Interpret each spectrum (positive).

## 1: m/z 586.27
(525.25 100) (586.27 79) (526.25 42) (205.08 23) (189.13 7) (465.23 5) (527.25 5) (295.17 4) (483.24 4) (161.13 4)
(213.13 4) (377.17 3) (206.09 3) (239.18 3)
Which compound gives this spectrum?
[M+Na]+ of C30H42O10; probably CCCC(=O)OC1C(C)CC2(OC(C)=O)C(=O)C3(C)C4CC(C)(C)C(OC(C)=O)C4C(=O)C3(C)C(OC(C)=O)C12 or a near isomer. The selected precursor is its M+1 isotope peak. Eluted at 3.9 min.

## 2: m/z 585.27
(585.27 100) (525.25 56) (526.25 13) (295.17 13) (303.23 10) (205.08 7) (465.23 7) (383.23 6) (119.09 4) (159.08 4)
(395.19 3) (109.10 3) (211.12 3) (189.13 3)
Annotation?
[M+Na]+ of C30H42O10; probably CCCC(=O)OC1C(C)CC2(OC(C)=O)C(=O)C3(C)C4CC(C)(C)C(OC(C)=O)C4C(=O)C3(C)C(OC(C)=O)C12 or a near isomer. Eluted at 4.0 min.
Ranked candidates for C30H42O10 [M+Na]+: CCCC(=O)OC1C(C)CC2(OC(C)=O)C(=O)C3(C)C4CC(C)(C)C(OC(C)=O)C4C(=O)C3(C)C(OC(C)=O)C12 (43%); C=C1CCC(OC(C)=O)C2C1(C)C(OC(C)=O)C(OC(=O)C(C)C)C(C)(OC(C)=O)C2(C)CCC1=CC(=O)OC1 (in silico) (5%); CC(=O)OC1C(C)=CC23OC2(CC(C)C3OC(=O)C(C)C)C(=O)C(C)C(OC(C)=O)C2C(C1OC(C)=O)C2(C)C (in silico) (3%); something else (49%)

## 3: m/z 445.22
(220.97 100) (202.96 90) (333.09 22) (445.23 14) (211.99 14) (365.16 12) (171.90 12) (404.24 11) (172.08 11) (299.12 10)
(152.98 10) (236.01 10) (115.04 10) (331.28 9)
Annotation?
[M+Na]+ of C20H38O7S, probably Docusate, CCCCC(CC)COC(=O)CC(C(=O)OCC(CC)CCCC)S(=O)(=O)O. A better scan would help confirm this. Eluted at 4.1 min.
Ranked candidates for C20H38O7S [M+Na]+: Docusate, CCCCC(CC)COC(=O)CC(C(=O)OCC(CC)CCCC)S(=O)(=O)O (84%); something else (16%)

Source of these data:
Acquired on: Maxis II HD Bruker q-TOF
Preparation in this study: Pooled natural product standards from 96-well plates; single LC method for both polarities; Maxis II HD Bruker q-TOF, positive ESI, data-dependent MS/MS.
Run type: standard
Project: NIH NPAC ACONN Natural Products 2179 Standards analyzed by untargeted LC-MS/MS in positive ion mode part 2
